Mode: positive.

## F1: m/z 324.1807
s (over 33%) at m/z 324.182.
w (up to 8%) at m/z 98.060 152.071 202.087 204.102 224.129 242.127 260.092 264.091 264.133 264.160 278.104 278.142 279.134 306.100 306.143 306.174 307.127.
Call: Ion formula probably C17H26NO5+. This scan alone may not settle the call. RT 136 s.

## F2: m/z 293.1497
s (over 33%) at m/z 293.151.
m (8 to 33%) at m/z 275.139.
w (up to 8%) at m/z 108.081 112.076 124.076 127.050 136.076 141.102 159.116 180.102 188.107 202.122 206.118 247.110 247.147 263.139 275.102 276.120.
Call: Ion C15H21N2O4+, likely [M+H]+ of C15H20N2O4; structure open. Estimated probability 0.81. RT 142 s.
Fragment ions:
  108.081 = C7H10N+
  112.076 = C6H10NO+
  124.076 = C7H10NO+
  127.050 = C5H7N2O2+
  136.076 = C8H10NO+
  141.102 = C7H13N2O+
  159.116 = C12H15+
  180.102 = C10H14NO2+
  188.107 = C12H14NO+
  202.122 = C13H16NO+
  206.118 = C12H16NO2+
  263.139 = C14H19N2O3+
  275.139 = C15H19N2O3+
  293.151 = C15H21N2O4+ (precursor)

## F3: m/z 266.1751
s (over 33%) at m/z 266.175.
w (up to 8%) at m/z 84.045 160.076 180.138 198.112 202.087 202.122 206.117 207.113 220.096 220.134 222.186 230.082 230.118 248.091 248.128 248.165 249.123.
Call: Ion formula probably C15H24NO3+. RT 143 s.

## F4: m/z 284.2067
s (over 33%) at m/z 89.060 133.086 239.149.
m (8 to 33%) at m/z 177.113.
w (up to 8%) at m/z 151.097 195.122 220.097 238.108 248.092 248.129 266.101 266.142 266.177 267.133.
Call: [M+NH4]+ of C12H26O6; best candidate, uncertain: 3,6,9,12,15-Pentaoxaheptadecan-1-ol, CCOCCOCCOCCOCCOCCO. Likely class: Organooxygen compounds. Estimated probability 0.53. RT 147 s.
Fragment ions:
  89.060 = C4H9O2+
  133.086 = C6H13O3+
  151.097 = C6H15O4+
  195.122 = C8H19O5+
  239.149 = C10H23O6+
Candidates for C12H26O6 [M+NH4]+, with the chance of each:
  3,6,9,12,15-Pentaoxaheptadecan-1-ol, CCOCCOCCOCCOCCOCCO 0.53
  other 0.47

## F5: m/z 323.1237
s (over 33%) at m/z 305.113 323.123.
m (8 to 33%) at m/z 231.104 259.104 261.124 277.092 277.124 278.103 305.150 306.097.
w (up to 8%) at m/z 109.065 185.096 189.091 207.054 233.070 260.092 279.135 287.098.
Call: Ion C15H19N2O6+, likely [M+H]+ of C15H18N2O6; structure open. Estimated probability 0.83. RT 147 s.
Fragment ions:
  109.065 = C7H9O+
  185.096 = C13H13O+
  189.091 = C12H13O2+
  260.092 = C14H14NO4+
  261.124 = C14H17N2O3+
  278.103 = C14H16NO5+
  279.135 = C14H19N2O4+
  305.113 = C15H17N2O5+
  306.097 = C15H16NO6+
  323.123 = C15H19N2O6+ (precursor)

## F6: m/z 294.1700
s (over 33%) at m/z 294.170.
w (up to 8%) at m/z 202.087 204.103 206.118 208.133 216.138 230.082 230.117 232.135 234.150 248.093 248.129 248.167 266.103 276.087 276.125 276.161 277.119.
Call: Ion formula probably C16H24NO4+. RT 148 s.

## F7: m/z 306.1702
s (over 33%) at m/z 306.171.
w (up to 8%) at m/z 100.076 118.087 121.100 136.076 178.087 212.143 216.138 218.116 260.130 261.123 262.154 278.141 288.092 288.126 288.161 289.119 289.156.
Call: Ion formula probably C17H24NO4+. RT 148 s.

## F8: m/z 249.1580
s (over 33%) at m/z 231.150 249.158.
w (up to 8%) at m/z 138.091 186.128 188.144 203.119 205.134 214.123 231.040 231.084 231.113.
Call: Composition C12H22N2NaO2+; not identified further. This ion alone may not settle the call. RT 149 s.

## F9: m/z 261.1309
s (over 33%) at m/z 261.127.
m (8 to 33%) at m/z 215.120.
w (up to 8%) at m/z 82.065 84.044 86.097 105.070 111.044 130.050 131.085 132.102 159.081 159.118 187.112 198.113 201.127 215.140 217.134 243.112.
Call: By mass alone: 132.102 C6H14NO2+, 131.085 C10H11+, 105.070 C8H9+, 86.097 C5H12N+, 84.044 C4H6NO+, 82.065 C5H8N+. Commonly read as 86.097 (leucine or isoleucine immonium), 84.044 (glutamate or glutamine fragment), though other structures fit. RT 151 s.

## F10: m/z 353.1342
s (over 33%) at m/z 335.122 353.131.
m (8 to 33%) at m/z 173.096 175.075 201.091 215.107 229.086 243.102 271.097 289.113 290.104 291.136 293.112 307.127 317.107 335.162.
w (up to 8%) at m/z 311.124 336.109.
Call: Losses from the precursor: NH3 to 336.109, C2H2O to 311.124, C2H4O2 to 293.112. RT 152 s.

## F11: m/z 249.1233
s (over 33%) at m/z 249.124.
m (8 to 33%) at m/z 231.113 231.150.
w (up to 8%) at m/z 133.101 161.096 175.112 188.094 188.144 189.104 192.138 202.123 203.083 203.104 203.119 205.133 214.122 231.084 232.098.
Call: Composition C13H17N2O3+; not identified further. RT 154 s.

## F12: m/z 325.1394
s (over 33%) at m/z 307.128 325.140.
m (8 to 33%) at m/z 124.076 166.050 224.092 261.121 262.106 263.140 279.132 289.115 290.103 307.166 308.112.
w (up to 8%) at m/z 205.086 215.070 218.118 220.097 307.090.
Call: Ion C15H21N2O6+, likely [M+H]+ of C15H20N2O6; structure open. Estimated probability 0.73. RT 158 s.
Fragment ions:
  124.076 = C7H10NO+
  166.050 = C8H8NO3+
  205.086 = C12H13O3+
  215.070 = C13H11O3+
  218.118 = C13H16NO2+
  220.097 = C12H14NO3+
  224.092 = C11H14NO4+
  263.140 = C14H19N2O3+
  290.103 = C15H16NO5+
  307.128 = C15H19N2O5+
  308.112 = C15H18NO6+
  325.140 = C15H21N2O6+ (precursor)

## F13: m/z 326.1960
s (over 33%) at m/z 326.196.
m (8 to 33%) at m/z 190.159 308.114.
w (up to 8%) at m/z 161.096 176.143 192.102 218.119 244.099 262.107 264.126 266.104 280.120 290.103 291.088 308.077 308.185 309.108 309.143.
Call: Reads as calcium adduct ion (CaC11H32N3O5+). Estimated probability 0.65. RT 158 s.

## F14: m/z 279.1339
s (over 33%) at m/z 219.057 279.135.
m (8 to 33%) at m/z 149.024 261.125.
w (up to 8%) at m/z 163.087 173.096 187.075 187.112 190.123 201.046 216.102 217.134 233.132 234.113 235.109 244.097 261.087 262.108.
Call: Composition C14H19N2O4+; not identified further. This scan alone may not settle the call. RT 160 s.

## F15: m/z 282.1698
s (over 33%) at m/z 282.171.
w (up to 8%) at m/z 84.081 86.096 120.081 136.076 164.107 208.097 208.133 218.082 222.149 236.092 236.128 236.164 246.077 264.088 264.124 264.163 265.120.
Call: Ion C15H24NO4+, likely [M+H]+ of C15H23NO4; structure open. Estimated probability 0.80. RT 160 s.
Fragment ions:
  84.081 = C5H10N+
  86.096 = C5H12N+
  120.081 = C8H10N+
  136.076 = C8H10NO+
  164.107 = C10H14NO+
  208.097 = C11H14NO3+
  208.133 = C12H18NO2+
  222.149 = C13H20NO2+
  236.128 = C13H18NO3+
  236.164 = C14H22NO2+
  282.171 = C15H24NO4+ (precursor)
Candidates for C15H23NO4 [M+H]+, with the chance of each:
  ethyl 4-[bis(2-hydroxypropyl)amino]benzoate, CCOC(=O)c1ccc(N(CC(C)O)CC(C)O)cc1 0.10
  11-azaartemisinin, CC1CCC2C(C)C(O)=NC3OC4(C)CCC1C32OO4 0.07
  CCCC(O)C(=O)c1ccc(N(CCO)CCO)cc1 (in silico) 0.03
  other 0.80

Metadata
Source given for the study: environmental samples
Acquired on: Q Exactive
Method: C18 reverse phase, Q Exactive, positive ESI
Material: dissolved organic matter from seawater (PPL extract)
Extract: solid phase extraction (PPL), methanol
Project: Lab ETNP 2017 and 2018
Keywords: DOM, marine metabolomes
MassIVE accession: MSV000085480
